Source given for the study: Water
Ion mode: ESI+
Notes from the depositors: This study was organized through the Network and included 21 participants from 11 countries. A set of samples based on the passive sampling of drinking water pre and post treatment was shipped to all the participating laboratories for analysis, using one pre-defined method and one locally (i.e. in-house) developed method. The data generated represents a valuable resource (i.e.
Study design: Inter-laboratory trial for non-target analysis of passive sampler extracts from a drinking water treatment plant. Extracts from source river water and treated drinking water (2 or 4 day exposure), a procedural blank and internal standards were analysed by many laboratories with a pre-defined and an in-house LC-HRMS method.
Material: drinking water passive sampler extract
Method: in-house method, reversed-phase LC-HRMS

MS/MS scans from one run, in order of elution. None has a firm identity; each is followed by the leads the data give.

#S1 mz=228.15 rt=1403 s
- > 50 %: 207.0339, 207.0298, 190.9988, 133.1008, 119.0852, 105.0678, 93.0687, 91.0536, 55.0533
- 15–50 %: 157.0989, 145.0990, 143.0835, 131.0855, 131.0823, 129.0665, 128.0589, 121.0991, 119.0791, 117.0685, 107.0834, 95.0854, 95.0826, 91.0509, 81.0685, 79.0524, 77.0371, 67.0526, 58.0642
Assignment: Fragments with one fitting formula: 131.0855 C10H11+, 119.0852 C9H11+, 95.0854 C7H11+.

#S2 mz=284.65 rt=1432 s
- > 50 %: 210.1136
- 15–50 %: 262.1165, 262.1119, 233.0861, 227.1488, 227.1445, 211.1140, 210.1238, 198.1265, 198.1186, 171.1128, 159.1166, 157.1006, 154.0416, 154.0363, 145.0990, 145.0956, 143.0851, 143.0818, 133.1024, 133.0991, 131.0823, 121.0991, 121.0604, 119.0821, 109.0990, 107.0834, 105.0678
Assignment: Unassigned.

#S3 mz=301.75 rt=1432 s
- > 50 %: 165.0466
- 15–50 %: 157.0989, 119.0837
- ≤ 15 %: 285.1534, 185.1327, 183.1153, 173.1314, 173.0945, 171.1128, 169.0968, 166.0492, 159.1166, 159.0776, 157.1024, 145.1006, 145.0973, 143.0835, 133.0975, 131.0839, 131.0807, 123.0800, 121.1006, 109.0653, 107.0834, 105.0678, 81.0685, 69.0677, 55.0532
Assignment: No annotation.

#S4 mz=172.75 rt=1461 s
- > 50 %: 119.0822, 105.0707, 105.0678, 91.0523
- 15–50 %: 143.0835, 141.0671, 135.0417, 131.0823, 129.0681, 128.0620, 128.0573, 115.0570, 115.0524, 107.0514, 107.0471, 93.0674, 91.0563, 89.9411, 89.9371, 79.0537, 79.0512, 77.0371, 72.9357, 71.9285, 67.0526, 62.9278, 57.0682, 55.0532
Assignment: Not annotated.

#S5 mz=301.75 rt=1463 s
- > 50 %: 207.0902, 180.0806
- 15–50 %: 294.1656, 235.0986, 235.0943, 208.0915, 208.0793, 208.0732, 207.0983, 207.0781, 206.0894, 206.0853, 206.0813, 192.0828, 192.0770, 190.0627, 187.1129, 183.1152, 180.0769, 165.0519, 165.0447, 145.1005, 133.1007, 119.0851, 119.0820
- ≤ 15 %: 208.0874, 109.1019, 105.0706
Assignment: Unassigned.

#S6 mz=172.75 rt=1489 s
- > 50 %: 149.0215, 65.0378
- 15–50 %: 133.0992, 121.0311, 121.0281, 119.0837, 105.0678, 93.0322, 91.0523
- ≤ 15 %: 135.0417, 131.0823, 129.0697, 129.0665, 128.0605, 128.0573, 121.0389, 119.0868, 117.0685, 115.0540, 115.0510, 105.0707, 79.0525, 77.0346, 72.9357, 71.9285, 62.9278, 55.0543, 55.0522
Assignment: Unknown.

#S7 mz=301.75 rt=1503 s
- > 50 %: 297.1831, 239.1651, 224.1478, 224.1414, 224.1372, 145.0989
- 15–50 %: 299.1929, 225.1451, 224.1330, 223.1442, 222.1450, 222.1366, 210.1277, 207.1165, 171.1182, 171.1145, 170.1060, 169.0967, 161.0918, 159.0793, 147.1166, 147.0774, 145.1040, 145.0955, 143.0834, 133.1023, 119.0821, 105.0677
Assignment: No annotation.

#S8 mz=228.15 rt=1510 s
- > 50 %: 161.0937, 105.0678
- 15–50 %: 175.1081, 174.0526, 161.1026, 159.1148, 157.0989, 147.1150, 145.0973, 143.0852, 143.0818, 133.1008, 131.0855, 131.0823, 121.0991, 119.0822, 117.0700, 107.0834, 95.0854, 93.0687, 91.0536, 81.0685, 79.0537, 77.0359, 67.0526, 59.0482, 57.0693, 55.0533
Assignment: Fragments with one fitting formula: 143.0852 C11H11+, 131.0855 C10H11+, 117.0700 C9H9+, 95.0854 C7H11+.

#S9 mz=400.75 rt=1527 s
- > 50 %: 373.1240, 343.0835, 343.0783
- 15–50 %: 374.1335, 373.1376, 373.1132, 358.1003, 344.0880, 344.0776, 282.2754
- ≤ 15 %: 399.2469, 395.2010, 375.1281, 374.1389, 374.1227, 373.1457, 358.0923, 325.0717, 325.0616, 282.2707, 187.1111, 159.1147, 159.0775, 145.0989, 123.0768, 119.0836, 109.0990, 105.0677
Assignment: Unassigned.

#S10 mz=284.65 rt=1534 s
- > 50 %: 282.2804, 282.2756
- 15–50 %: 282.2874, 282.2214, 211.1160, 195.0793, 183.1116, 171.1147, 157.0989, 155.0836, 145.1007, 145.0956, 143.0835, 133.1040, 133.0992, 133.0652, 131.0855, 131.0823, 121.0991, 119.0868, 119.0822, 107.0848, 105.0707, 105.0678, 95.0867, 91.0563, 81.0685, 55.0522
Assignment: Not annotated.

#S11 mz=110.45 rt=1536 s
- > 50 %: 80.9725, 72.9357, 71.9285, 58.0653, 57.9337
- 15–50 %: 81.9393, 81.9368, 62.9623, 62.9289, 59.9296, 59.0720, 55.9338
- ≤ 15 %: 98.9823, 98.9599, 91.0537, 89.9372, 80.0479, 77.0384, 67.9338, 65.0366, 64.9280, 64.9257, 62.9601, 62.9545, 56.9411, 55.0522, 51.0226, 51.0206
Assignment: No annotation.

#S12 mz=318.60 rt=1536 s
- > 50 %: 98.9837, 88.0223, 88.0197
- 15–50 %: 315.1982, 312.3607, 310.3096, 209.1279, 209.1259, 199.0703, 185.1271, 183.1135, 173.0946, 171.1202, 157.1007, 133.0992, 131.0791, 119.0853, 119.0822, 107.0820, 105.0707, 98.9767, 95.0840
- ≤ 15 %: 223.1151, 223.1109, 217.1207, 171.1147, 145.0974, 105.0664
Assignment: Fragments with one fitting formula: 107.0820 C3H11N2O2+, 105.0664 C3H9N2O2+.

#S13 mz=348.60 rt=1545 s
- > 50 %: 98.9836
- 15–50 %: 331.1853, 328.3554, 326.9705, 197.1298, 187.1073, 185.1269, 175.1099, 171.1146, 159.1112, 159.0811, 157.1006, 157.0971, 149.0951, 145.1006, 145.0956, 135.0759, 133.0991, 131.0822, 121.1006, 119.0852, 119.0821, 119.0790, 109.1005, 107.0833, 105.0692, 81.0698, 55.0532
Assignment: Fragments with one fitting formula: 119.0852 C9H11+, 81.0698 C6H9+.

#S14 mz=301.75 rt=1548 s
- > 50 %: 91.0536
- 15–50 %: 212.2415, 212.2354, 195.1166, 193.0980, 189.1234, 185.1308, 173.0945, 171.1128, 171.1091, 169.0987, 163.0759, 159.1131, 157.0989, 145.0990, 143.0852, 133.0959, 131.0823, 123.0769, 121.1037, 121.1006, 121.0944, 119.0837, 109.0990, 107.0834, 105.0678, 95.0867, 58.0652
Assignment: Fragments with one fitting formula: 58.0652 C3H8N+.

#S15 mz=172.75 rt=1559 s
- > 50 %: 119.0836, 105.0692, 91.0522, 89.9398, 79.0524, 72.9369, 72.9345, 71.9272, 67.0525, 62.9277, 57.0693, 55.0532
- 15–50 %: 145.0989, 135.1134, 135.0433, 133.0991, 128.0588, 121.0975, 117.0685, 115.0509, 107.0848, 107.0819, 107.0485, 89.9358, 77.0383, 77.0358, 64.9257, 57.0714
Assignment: No annotation.

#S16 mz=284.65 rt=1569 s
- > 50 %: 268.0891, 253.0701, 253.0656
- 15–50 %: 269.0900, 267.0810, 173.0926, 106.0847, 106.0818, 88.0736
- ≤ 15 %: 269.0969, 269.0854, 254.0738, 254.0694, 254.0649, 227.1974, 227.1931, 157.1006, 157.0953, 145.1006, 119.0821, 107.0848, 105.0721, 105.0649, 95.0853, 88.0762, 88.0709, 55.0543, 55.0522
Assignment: Fragments with one fitting formula: 55.0543 C4H7+.

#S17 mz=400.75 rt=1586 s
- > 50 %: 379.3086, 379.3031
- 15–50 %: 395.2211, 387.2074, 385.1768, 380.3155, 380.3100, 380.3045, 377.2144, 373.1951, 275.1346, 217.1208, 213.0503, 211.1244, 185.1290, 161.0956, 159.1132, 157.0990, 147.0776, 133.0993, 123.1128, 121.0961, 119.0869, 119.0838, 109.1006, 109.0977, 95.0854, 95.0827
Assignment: Fragments with one fitting formula: 159.1132 C7H15N2O2+, 95.0854 C7H11+.

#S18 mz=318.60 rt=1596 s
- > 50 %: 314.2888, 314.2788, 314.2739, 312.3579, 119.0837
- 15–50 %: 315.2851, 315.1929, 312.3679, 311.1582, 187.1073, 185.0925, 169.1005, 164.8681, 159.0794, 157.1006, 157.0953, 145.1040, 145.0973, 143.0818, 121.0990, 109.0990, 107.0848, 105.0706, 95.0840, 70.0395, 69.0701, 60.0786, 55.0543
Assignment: Fragments with one fitting formula: 69.0701 C5H9+, 55.0543 C4H7+.

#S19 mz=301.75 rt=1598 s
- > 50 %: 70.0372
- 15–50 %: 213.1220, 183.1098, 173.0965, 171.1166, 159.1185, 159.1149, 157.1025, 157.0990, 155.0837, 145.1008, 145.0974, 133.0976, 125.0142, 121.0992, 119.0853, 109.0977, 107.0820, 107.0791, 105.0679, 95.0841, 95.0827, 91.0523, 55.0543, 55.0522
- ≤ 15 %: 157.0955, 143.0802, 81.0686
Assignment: Fragments with one fitting formula: 55.0543 C4H7+.
